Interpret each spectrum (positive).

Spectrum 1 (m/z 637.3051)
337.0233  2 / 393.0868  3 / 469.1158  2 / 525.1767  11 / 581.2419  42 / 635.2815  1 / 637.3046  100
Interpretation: Ion formula probably C33H51O8P2+. This ion alone may not settle the call. tR 2.7 min.
Fragment ions: m/z 637.3046 C33H51O8P2+ precursor | m/z 581.2419 C29H43O8P2+ (C4H8 lost) | m/z 525.1767 C25H35O8P2+ | m/z 393.0868 C15H23O8P2+ | m/z 337.0233 C11H15O8P2+

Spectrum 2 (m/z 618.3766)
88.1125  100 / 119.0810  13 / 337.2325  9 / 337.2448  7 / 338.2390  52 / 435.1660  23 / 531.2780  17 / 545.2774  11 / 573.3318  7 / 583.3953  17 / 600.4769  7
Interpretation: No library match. No formula scored well. Fragments with one fitting formula: 119.0810 C4H11N2O2+, 88.1125 C5H14N+. tR 3.1 min.

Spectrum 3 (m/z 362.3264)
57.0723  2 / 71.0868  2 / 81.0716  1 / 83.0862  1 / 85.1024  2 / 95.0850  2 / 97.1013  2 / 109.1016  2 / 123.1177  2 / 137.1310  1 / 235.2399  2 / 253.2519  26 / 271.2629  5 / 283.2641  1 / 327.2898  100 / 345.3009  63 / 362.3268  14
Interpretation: Likely the lipid MG 17:0 (C20H40O4, [M+NH4]+). tR 3.1 min.
Fragment ions: m/z 362.3268 C20H44NO4+ precursor | m/z 345.3009 C20H41O4+ (NH3 lost) | m/z 327.2898 C20H39O3+ (H2O + NH3 lost) | m/z 271.2629 C17H35O2+ (C3H9NO2 lost) | m/z 253.2519 C17H33O+

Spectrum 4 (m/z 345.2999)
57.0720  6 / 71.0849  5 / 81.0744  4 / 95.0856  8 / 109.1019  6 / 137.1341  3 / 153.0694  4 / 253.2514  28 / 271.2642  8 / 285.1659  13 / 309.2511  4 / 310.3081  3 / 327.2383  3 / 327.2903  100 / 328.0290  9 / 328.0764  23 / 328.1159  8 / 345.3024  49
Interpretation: A weak lead: MG 17:0, C20H40O4, [M+H]+. This scan alone may not settle the call. tR 3.3 min.
Fragment ions: m/z 345.3024 C20H41O4+ precursor | m/z 327.2903 C20H39O3+ (H2O lost) | m/z 271.2642 C17H35O2+ (C3H6O2 lost) | m/z 253.2514 C17H33O+ (C3H8O3 lost) | m/z 109.1019 C8H13+ | m/z 95.0856 C7H11+ | m/z 71.0849 C5H11+

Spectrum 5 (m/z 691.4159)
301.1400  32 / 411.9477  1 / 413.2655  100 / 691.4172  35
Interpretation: Ion formula probably C40H60NaO8+. tR 3.4 min.
Fragment ions: m/z 691.4172 C40H60NaO8+ precursor | m/z 413.2655 C24H38NaO4+ | m/z 301.1400 C16H22NaO4+

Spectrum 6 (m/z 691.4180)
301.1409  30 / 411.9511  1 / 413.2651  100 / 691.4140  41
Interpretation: The ion is C40H60NaO8+. This scan alone may not settle the call. tR 3.6 min.
Fragment ions: m/z 691.4140 C40H60NaO8+ precursor | m/z 413.2651 C24H38NaO4+ | m/z 301.1409 C16H22NaO4+

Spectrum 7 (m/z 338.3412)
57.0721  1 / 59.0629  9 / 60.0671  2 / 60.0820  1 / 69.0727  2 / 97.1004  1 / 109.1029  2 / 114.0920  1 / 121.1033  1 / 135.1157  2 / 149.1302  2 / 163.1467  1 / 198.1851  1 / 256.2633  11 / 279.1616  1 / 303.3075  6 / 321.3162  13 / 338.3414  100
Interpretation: A weak lead: FA 22:1 amide, C22H43NO, [M+H]+. tR 4.1 min.
Fragment ions: m/z 338.3414 C22H44NO+ precursor | m/z 321.3162 C22H41O+ (NH3 lost) | m/z 256.2633 C16H34NO+ (C6H10 lost) | m/z 198.1851 C12H24NO+ | m/z 114.0920 C6H12NO+ | m/z 97.1004 C7H13+

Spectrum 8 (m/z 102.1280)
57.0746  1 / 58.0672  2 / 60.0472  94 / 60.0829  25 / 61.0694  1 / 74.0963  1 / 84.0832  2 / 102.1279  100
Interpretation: Ion formula probably C6H16N+. tR 4.3 min.

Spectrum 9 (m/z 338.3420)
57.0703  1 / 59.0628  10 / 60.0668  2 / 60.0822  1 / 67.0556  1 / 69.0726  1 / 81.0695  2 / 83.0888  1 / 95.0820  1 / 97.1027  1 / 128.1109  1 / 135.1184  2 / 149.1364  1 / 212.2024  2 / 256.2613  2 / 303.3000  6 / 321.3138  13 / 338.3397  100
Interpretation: The ion is C22H44NO+. This scan alone may not settle the call. tR 4.4 min.

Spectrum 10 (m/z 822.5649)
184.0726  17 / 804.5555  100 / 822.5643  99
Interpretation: C46H81NO9P+; most likely C46H80NO9P as [M+H]+. No structure assigned. tR 4.4 min.
Fragment ions: m/z 822.5643 C46H81NO9P+ precursor | m/z 804.5555 C46H79NO8P+ (H2O lost) | m/z 184.0726 C5H15NO4P+

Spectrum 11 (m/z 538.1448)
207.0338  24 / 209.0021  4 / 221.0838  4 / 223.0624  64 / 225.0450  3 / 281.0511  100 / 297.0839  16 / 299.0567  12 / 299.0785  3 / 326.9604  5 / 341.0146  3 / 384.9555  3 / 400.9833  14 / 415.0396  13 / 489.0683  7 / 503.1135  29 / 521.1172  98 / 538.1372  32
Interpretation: Likely siloxane background ion. tR 4.6 min.

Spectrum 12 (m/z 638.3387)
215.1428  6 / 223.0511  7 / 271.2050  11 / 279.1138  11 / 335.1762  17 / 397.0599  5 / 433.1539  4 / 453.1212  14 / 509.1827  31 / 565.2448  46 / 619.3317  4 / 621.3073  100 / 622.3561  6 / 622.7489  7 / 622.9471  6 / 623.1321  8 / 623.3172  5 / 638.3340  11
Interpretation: Ion formula probably C33H54NO7P2+. tR 4.7 min.
Chance of each structure for C33H50O7P2 [M+NH4]+: CC(C)(C)c1ccc(OP2OCC3(CO2)COP(=O)(Oc2ccc(C(C)(C)C)cc2C(C)(C)C)OC3)c(C(C)(C)C)c1 (0.39) | none of these (0.61)
Fragment ions: m/z 638.3340 C33H54NO7P2+ precursor | m/z 621.3073 C33H51O7P2+ (NH3 lost) | m/z 565.2448 C29H43O7P2+ (C4H11N lost) | m/z 509.1827 C25H35O7P2+ | m/z 453.1212 C21H27O7P2+ | m/z 397.0599 C17H19O7P2+ | m/z 271.2050 C19H27O+ | m/z 223.0511 C11H12O3P+ | m/z 215.1428 C15H19O+

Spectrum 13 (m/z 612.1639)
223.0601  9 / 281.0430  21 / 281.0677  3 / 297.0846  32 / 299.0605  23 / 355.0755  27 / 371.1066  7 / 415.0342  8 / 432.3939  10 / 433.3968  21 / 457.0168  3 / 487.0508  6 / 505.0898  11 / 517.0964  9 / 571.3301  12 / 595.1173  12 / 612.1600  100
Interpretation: Likely siloxane background ion. This scan alone may not settle the call. tR 5.0 min.

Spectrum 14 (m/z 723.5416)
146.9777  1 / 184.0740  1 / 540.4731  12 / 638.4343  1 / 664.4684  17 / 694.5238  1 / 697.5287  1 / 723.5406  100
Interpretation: C39H77N2NaO6P+; most likely C39H77N2O6P as [M+Na]+. No structure assigned. tR 5.2 min.
Fragment ions: m/z 723.5406 C39H77N2NaO6P+ precursor | m/z 664.4684 C36H68NNaO6P+ (C3H9N lost) | m/z 540.4731 C34H63NNaO2+

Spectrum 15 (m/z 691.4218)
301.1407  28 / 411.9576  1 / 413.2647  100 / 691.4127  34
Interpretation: Ion formula probably C40H60NaO8+. This scan alone may not settle the call. tR 5.3 min.
Fragment ions: m/z 691.4127 C40H60NaO8+ precursor | m/z 413.2647 C24H38NaO4+ | m/z 301.1407 C16H22NaO4+

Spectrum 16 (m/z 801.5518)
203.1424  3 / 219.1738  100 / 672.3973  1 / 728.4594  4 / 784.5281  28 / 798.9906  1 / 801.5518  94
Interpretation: [M+NH4]+ of C48H69N3O6; best candidate, uncertain: Irganox 3114, CC(C)(C)c1cc(Cn2c(=O)n(Cc3cc(C(C)(C)C)c(O)c(C(C)(C)C)c3)c(=O)n(Cc3cc(C(C)(C)C)c(O)c(C(C)(C)C)c3)c2=O)cc(C(C)(C)C)c1O. tR 5.5 min.
Chance of each structure for C48H69N3O6 [M+NH4]+: Irganox 3114, CC(C)(C)c1cc(Cn2c(=O)n(Cc3cc(C(C)(C)C)c(O)c(C(C)(C)C)c3)c(=O)n(Cc3cc(C(C)(C)C)c(O)c(C(C)(C)C)c3)c2=O)cc(C(C)(C)C)c1O (0.66) | none of these (0.34)
Fragment ions: m/z 801.5518 C48H73N4O6+ precursor | m/z 784.5281 C48H70N3O6+ (NH3 lost) | m/z 728.4594 C44H62N3O6+ (C4H11N lost) | m/z 219.1738 C15H23O+

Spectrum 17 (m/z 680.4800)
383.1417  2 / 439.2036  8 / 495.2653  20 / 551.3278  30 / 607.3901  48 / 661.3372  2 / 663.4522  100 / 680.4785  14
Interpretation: Likely Tris(2,4-di-tert-butylphenyl)phosphate, CC(C)(C)c1ccc(OP(=O)(Oc2ccc(C(C)(C)C)cc2C(C)(C)C)Oc2ccc(C(C)(C)C)cc2C(C)(C)C)c(C(C)(C)C)c1 (C42H63O4P, [M+NH4]+). Class: Organic phosphoric acids and derivatives. tR 7.5 min.
Chance of each structure for C42H63O4P [M+NH4]+: Tris(2,4-di-tert-butylphenyl)phosphate, CC(C)(C)c1ccc(OP(=O)(Oc2ccc(C(C)(C)C)cc2C(C)(C)C)Oc2ccc(C(C)(C)C)cc2C(C)(C)C)c(C(C)(C)C)c1 (0.73) | tris(3,5-ditert-butylphenyl) phosphate, CC(C)(C)c1cc(OP(=O)(Oc2cc(C(C)(C)C)cc(C(C)(C)C)c2)Oc2cc(C(C)(C)C)cc(C(C)(C)C)c2)cc(C(C)(C)C)c1 (0.04) | none of these (0.23)
Fragment ions: m/z 680.4785 C42H67NO4P+ precursor | m/z 663.4522 C42H64O4P+ (NH3 lost) | m/z 607.3901 C38H56O4P+ (C4H11N lost) | m/z 551.3278 C34H48O4P+ | m/z 495.2653 C30H40O4P+ | m/z 439.2036 C26H32O4P+

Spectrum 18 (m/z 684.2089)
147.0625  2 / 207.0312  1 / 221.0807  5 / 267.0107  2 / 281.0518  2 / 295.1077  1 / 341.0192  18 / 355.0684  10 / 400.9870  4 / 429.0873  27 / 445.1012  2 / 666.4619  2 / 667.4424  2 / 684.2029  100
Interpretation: Likely siloxane background ion. tR 7.9 min.

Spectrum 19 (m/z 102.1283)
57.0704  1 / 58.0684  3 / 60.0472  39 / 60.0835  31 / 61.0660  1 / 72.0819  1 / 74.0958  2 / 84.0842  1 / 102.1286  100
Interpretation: Ion formula probably C6H16N+. tR 8.7 min.

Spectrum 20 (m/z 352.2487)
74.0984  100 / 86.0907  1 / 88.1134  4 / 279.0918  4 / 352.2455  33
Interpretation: Ion formula probably C20H34NO4+. This scan alone may not settle the call. tR 8.7 min.

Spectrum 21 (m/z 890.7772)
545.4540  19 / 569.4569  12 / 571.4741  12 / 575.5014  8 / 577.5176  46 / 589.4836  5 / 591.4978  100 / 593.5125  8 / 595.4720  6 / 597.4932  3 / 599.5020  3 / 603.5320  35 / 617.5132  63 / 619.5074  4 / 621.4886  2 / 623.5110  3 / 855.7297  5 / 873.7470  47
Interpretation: Ion formula probably C55H104NO7+. tR 9.6 min.
Fragment ions: m/z 617.5132 C39H69O5+ | m/z 603.5320 C39H71O4+ | m/z 593.5125 C37H69O5+ | m/z 591.4978 C37H67O5+ | m/z 589.4836 C37H65O5+ | m/z 577.5176 C37H69O4+ | m/z 575.5014 C37H67O4+ | m/z 545.4540 C35H61O4+

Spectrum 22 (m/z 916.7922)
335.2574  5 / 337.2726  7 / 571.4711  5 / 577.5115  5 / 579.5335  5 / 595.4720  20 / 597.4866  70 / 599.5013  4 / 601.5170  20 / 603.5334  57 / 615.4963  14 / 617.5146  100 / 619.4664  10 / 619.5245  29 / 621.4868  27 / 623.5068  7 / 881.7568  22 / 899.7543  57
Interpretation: C57H106NO7+; most likely C57H102O7 as [M+NH4]+. No structure assigned. tR 9.6 min.
Fragment ions: m/z 881.7568 C57H101O6+ (H2O + NH3 lost) | m/z 617.5146 C39H69O5+ | m/z 615.4963 C39H67O5+ | m/z 603.5334 C39H71O4+ | m/z 601.5170 C39H69O4+ | m/z 599.5013 C39H67O4+ | m/z 579.5335 C37H71O4+ | m/z 571.4711 C37H63O4+ | m/z 337.2726 C21H37O3+ | m/z 335.2574 C21H35O3+

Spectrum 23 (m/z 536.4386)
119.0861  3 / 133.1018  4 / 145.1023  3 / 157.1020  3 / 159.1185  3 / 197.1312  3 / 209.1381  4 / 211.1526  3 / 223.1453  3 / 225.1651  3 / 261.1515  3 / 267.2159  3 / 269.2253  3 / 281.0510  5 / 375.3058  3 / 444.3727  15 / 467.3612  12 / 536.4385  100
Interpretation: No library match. No formula scored well. Fragments with one fitting formula: 157.1020 C12H13+, 133.1018 C10H13+, 119.0861 C9H11+. tR 9.6 min.

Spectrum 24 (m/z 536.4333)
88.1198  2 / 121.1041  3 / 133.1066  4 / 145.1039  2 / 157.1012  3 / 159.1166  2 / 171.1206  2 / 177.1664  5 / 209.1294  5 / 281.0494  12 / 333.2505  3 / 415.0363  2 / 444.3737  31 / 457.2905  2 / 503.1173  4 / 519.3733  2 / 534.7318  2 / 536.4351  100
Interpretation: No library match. No formula scored well. Fragments with one fitting formula: 159.1166 C12H15+, 157.1012 C12H13+. tR 9.9 min.

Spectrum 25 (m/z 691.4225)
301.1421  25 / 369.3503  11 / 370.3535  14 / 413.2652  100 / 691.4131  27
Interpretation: Ion formula probably C40H60NaO8+. tR 11.0 min.
Fragment ions: m/z 691.4131 C40H60NaO8+ precursor | m/z 413.2652 C24H38NaO4+

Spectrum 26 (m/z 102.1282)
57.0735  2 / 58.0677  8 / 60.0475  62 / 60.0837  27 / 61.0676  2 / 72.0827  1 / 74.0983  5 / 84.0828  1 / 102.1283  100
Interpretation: Ion formula probably C6H16N+. tR 11.2 min.

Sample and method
Run type: pooled QC
Method: positive mode
Title: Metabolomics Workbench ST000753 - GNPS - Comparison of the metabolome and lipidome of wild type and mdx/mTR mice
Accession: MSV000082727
